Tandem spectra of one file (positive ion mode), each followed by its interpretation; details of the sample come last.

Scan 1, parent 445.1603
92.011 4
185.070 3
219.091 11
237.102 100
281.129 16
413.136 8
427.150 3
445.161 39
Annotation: Ion formula probably C22H25N2O8+. It comes off at 1.7 min.
Assigned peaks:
- 219.091 C15H11N2+
- 237.102 C15H13N2O+
- 281.129 C17H17N2O2+
- 413.136 C21H21N2O7+ (loss of CH4O)
- 445.161 C22H25N2O8+ (precursor)

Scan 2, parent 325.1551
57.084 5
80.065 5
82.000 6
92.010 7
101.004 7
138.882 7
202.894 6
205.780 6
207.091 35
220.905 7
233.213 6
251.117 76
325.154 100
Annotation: Ion formula probably C19H21N2O3+. It comes off at 1.7 min.
Assigned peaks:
- 207.091 C14H11N2+
- 251.117 C16H15N2O+ (loss of C3H6O2)
- 325.154 C19H21N2O3+ (precursor)

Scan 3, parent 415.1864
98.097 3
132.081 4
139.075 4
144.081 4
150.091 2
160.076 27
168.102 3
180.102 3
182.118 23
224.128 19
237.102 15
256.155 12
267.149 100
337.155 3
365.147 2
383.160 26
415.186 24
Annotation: Ion C22H27N2O6+, likely [M+H]+ of C22H26N2O6; structure open. It comes off at 1.7 min.
Assigned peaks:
- 132.081 C9H10N+
- 139.075 C8H11O2+
- 160.076 C10H10NO+
- 182.118 C10H16NO2+
- 224.128 C12H18NO3+
- 237.102 C15H13N2O+
- 256.155 C13H22NO4+
- 267.149 C17H19N2O+
- 383.160 C21H23N2O5+ (loss of CH4O)
- 415.186 C22H27N2O6+ (precursor)

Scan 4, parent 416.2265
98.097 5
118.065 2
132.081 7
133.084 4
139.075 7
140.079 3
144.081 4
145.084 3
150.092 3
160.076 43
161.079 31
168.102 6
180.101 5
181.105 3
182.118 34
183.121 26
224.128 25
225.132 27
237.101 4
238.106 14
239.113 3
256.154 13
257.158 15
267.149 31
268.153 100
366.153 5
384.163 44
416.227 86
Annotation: Composition C23H31N2O5+; not identified further. What was isolated is the M+1 isotope of that ion. It comes off at 1.7 min.

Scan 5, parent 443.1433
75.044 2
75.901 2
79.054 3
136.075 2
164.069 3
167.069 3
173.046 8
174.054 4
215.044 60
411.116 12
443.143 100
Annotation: Mass differences fit CH4O to 411.116. Fragments with one fitting formula: 79.054 C6H7+. It comes off at 1.8 min.

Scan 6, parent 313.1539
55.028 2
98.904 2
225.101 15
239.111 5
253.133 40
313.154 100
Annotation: Ion formula probably C18H21N2O3+. It comes off at 1.8 min.
Assigned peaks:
- 225.101 C14H13N2O+ (loss of C4H8O2)
- 253.133 C16H17N2O+ (loss of C2H4O2)
- 313.154 C18H21N2O3+ (precursor)

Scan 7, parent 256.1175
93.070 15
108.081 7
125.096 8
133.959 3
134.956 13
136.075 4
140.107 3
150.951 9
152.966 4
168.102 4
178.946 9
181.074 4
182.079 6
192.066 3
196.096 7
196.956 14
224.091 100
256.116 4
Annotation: Ion formula probably C12H18NO5+. It comes off at 1.8 min.
Assigned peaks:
- 93.070 C7H9+
- 108.081 C7H10N+
- 125.096 C8H13O+
- 196.096 C10H14NO3+ (loss of C2H4O2)
- 224.091 C11H14NO4+ (loss of CH4O)
- 256.116 C12H18NO5+ (precursor)

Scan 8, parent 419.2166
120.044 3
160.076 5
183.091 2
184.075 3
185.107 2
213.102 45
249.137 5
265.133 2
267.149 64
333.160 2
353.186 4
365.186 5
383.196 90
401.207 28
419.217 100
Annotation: Ion C22H31N2O6+, likely [M+H]+ of C22H30N2O6; structure open. It comes off at 1.8 min.
Assigned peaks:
- 160.076 C10H10NO+
- 213.102 C13H13N2O+
- 267.149 C17H19N2O+
- 353.186 C21H25N2O3+ (loss of CH6O3)
- 365.186 C22H25N2O3+ (loss of 3 H2O)
- 383.196 C22H27N2O4+ (loss of 2 H2O)
- 401.207 C22H29N2O5+ (loss of H2O)
- 419.217 C22H31N2O6+ (precursor)

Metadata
Instrument: LTQ Orbitrap
Material: pure plant-isolated natural compound
Method: positive mode, LTQ Orbitrap
Run type: standard
Study: MSMS-Chooser-[PF017811-01]
